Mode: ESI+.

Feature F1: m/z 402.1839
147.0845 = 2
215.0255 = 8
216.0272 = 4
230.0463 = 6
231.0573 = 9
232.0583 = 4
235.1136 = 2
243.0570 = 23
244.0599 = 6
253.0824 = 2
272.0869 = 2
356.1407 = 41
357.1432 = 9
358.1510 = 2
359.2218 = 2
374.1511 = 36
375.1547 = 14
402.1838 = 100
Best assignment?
Best ion formula, uncertain: C21H25FN3O4+. Retention 225 s.
Peak assignments: 230.0463 C12H8NO4+ loss of C9H17FN2; 231.0573 C12H8FN2O2+ loss of C9H17NO2; 243.0570 C13H8FN2O2+ loss of C8H17NO2; 272.0869 C19H11FN+ loss of C2H14N2O4; 356.1407 C19H19FN3O3+ loss of C2H6O; 374.1511 C19H21FN3O4+ loss of C2H4; 402.1838 C21H25FN3O4+ precursor

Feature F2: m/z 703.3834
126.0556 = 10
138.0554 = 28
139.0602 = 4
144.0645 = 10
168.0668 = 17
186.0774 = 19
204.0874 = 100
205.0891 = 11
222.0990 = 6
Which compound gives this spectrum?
Tentatively CC(=O)NC1C(OC2CCC3(C)C(C2)CC(O)C2C3CCC3(C)C(C(C)CCC(=O)NCCS(=O)(=O)O)CCC23)OC(CO)C(O)C1O or a related isomer (C34H58N2O11S, [M+H]+). Class: Steroids and steroid derivatives. Retention 225 s.
Peak assignments: 126.0556 C6H8NO2+; 138.0554 C7H8NO2+; 168.0668 C8H10NO3+; 186.0774 C8H12NO4+; 204.0874 C8H14NO5+; 222.0990 C8H16NO6+
Ranked candidates for C34H58N2O11S [M+H]+: CC(=O)NC1C(OC2CCC3(C)C(C2)CC(O)C2C3CCC3(C)C(C(C)CCC(=O)NCCS(=O)(=O)O)CCC23)OC(CO)C(O)C1O (36%); CC(=O)NC1C(OC2CCC3(C)C(CCC4C3CC(O)C3(C)C(C(C)CCC(=O)NCCS(=O)(=O)O)CCC43)C2)OC(CO)C(O)C1O (10%); CC(=O)NC1C(OC2CC3CC(O)CCC3(C)C3CCC4(C)C(C(C)CCC(=O)NCCS(=O)(=O)O)CCC4C23)OC(CO)C(O)C1O (in silico) (5%); other (49%)

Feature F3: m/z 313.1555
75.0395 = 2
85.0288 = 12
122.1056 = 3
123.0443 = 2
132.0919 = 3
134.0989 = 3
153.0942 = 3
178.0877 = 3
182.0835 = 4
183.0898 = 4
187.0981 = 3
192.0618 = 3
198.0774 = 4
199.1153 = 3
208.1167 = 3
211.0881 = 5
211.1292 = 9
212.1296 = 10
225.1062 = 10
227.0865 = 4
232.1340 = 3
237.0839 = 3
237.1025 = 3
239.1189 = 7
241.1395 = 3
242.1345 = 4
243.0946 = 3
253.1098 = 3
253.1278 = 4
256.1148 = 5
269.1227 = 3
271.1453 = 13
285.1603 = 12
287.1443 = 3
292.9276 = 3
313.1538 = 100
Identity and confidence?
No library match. Ranked ion formulas (unconfirmed): C18H21N2O3+ (47% of fragment height). Mass differences fit CO to 285.1603, C2H2O to 271.1453. Low-mass fragments fit 85.0288 C4H5O2+. Retention 233 s.

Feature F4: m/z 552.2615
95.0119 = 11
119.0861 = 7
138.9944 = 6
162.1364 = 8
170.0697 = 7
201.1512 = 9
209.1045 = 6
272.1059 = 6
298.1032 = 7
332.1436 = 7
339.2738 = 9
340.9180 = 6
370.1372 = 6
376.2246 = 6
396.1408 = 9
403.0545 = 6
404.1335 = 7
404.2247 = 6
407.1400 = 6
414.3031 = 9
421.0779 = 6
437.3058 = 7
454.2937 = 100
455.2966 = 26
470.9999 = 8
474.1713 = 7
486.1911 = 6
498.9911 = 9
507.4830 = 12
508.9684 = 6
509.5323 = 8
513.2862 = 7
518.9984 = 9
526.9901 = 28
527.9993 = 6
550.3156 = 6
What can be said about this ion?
Best ion formula, uncertain: C26H43NNaO8S+. Class: Steroids and steroid derivatives. Retention 234 s.
Peak assignments: 119.0861 C9H11+; 339.2738 C21H39OS+; 404.2247 C21H35NNaO3S+ loss of C5H8O5; 454.2937 C26H41NNaO4+ loss of H2O4S

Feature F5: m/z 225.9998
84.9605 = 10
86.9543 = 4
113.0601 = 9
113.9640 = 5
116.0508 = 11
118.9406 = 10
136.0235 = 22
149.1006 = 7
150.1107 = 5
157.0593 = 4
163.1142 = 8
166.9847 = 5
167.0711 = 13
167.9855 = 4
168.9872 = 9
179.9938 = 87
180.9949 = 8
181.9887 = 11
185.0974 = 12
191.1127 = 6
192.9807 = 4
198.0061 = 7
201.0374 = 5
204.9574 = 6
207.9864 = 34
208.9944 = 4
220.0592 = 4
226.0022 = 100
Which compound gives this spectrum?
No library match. Formula: undetermined. Mass differences fit CH2O2 to 179.9938. Retention 234 s.

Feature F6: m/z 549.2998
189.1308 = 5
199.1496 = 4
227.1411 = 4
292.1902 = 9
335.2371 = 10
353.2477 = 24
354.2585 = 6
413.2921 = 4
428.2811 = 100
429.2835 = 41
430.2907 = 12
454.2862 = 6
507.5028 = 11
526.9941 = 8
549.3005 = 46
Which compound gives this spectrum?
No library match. Ranked ion formulas (unconfirmed): C29H45N2O6S+ (87% of fragment height). Retention 249 s.

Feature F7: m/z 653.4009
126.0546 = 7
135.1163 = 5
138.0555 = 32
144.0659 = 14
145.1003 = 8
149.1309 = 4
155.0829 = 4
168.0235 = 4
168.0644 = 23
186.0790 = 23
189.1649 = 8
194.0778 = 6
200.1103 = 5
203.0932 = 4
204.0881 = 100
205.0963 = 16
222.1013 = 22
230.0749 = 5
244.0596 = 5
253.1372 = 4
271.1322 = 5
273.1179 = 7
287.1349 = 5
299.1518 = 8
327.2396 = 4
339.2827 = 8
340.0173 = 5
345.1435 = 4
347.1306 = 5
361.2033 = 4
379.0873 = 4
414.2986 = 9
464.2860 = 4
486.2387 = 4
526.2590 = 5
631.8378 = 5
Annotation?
Best ion formula, uncertain: C34H57N2O10+. Retention 249 s.
Peak assignments: 126.0546 C6H8NO2+; 138.0555 C7H8NO2+; 144.0659 C6H10NO3+; 155.0829 C7H11N2O2+; 186.0790 C11H10N2O+•; 189.1649 C14H21+; 203.0932 C9H15O5+; 204.0881 C8H14NO5+; 222.1013 C11H14N2O3+•; 273.1179 C9H21O9+; 287.1349 C10H23O9+; 299.1518 C15H23O6+; 339.2827 C23H35N2+; 347.1306 C22H19O4+; 361.2033 C21H29O5+; 464.2860 C22H42NO9+ loss of C12H15NO; 486.2387 C23H36NO10+ loss of C11H21N
Ranked candidates for C34H56N2O10 [M+H]+: CC(=O)NC1C(OC2CCC3(C)C(CCC4C3CC(O)C3(C)C(C(C)CCC(=O)NCC(=O)O)CCC43)C2)OC(CO)C(O)C1O (21%); CC(=O)NC1C(OC2CCC3(C)C(C2)CC(O)C2C3CCC3(C)C(C(C)CCC(=O)NCC(=O)O)CCC23)OC(CO)C(O)C1O (19%); CC(=O)NC1C(OC2CC3CC(O)CCC3(C)C3CCC4(C)C(C(C)CCC(=O)NCC(=O)O)CCC4C23)OC(CO)C(O)C1O (15%); other (45%)

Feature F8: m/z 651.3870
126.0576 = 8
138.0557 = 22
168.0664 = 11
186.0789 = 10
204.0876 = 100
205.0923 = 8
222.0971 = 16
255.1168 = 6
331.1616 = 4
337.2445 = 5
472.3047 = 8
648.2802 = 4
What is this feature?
Best ion formula, uncertain: C34H55N2O10+. Retention 252 s.
Peak assignments: 138.0557 C7H8NO2+; 168.0664 C8H10NO3+; 186.0789 C11H10N2O+•; 204.0876 C8H14NO5+; 222.0971 C8H16NO6+; 255.1168 C20H15+; 331.1616 C12H27O10+

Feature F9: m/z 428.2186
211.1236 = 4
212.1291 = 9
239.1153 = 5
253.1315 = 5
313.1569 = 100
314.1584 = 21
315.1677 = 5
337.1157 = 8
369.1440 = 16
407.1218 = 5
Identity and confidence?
Likely formula C23H29N3O5 ([M+H]+, ion C23H30N3O5+). Retention 253 s.
Peak assignments: 211.1236 C14H15N2+; 212.1291 C11H18NO3+; 313.1569 C18H21N2O3+ loss of C5H9NO2

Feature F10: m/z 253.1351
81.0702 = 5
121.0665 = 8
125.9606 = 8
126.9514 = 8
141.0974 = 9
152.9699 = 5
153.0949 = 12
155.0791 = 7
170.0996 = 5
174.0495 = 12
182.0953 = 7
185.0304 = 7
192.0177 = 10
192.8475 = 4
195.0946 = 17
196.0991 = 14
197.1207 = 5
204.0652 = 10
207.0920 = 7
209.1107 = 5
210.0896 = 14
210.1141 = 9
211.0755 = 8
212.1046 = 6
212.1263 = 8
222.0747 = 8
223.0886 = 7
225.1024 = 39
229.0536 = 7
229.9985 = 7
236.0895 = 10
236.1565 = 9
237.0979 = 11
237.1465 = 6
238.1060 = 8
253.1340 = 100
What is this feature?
Best ion formula, uncertain: C16H17N2O+. Possibly formed in the source. Retention 255 s.

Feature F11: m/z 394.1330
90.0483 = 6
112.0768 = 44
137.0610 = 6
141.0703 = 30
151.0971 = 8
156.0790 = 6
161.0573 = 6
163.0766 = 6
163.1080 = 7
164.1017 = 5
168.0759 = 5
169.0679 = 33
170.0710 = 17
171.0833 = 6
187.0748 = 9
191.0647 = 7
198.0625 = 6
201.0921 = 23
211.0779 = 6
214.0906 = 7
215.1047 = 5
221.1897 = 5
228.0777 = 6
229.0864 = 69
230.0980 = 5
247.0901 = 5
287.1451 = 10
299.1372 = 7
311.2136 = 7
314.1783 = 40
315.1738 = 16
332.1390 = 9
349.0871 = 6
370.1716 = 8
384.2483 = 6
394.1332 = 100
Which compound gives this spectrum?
Best ion formula, uncertain: C19H24NO6S+. Retention 258 s.
Peak assignments: 112.0768 C6H10NO+; 137.0610 C8H9O2+; 141.0703 C11H9+; 151.0971 C6H15O4+; 163.0766 C10H11O2+; 201.0921 C13H13O2+ loss of C6H11NO4S; 214.0906 C10H16NO2S+ loss of C9H8O4; 229.0864 C14H13O3+ loss of C5H11NO3S; 230.0980 C17H12N+ loss of C2H12O6S; 314.1783 C19H24NO3+ loss of SO3; 394.1332 C19H24NO6S+ precursor

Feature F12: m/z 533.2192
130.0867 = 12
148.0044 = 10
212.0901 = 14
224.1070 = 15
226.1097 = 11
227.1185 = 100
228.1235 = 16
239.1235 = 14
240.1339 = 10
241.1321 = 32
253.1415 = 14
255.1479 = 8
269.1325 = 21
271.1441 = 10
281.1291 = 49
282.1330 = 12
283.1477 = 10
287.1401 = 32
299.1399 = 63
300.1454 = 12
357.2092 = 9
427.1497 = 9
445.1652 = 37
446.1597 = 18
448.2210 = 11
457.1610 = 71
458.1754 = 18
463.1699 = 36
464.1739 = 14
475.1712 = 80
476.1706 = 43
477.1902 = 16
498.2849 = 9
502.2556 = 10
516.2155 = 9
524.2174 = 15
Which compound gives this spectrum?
The ion is C26H38NaO8S+. Another ion of the same compound would help confirm this. Some main peaks are unassigned, so the spectrum may be mixed. Retention 261 s.

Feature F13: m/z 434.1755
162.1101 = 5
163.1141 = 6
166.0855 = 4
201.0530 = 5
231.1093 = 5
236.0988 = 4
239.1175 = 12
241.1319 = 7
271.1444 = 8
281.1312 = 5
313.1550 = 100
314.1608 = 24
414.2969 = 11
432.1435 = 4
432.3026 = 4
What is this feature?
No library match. Ranked ion formulas (unconfirmed): C21H28N3O5S+ (76% of fragment height). Retention 264 s.

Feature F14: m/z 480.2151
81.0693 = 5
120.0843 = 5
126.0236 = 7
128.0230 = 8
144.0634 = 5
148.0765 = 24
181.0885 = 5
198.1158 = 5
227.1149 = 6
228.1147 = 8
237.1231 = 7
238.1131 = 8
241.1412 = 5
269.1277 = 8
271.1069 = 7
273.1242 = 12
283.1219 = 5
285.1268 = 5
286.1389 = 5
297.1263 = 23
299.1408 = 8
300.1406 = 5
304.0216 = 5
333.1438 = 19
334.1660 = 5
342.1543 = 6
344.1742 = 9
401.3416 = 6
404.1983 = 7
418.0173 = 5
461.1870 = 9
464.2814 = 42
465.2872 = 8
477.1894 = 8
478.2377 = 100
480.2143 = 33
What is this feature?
Best ion formula, uncertain: C26H30N3O6+. This scan alone may not settle the call. Retention 270 s.

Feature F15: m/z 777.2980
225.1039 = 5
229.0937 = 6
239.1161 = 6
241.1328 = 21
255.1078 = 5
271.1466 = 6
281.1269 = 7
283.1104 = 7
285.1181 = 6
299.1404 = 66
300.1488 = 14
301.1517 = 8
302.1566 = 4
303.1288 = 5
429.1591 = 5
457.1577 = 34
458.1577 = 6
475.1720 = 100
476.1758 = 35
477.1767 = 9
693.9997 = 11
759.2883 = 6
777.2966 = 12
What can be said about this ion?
Best ion formula, uncertain: C39H45N4O13+. Retention 271 s.
Peak assignments: 225.1039 C14H13N2O+; 239.1161 C10H15N4O3+; 241.1328 C12H19NO4+•; 255.1078 C9H19O8+; 271.1466 C16H19N2O2+; 281.1269 C12H17N4O4+; 283.1104 C16H15N2O3+; 299.1404 C17H19N2O3+; 300.1488 C17H20N2O3+•; 457.1577 C18H25N4O10+; 458.1577 C22H24N3O8+; 759.2883 C39H43N4O12+ loss of H2O; 777.2966 C39H45N4O13+ precursor

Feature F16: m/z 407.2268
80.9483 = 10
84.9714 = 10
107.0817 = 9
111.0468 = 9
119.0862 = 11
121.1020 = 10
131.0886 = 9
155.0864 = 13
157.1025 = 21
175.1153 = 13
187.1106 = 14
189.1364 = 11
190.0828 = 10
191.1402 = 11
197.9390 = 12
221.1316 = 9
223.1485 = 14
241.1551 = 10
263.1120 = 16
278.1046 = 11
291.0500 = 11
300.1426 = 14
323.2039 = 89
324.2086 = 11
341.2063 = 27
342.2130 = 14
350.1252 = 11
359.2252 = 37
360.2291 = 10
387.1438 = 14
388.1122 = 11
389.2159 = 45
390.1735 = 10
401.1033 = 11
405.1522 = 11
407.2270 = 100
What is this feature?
Best ion formula, uncertain: C23H35O4S+. Retention 274 s.

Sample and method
Sample origin: Homo sapiens
Mass spectrometer: maXis 4G
Study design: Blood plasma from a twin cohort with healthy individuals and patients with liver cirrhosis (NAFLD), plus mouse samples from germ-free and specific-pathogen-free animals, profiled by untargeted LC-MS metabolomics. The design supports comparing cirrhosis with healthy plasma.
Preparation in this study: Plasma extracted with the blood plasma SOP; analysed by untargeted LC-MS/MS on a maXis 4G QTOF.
Material: blood plasma
Clinical group: liver cirrhosis
Project: Nobel twin study blood plasma
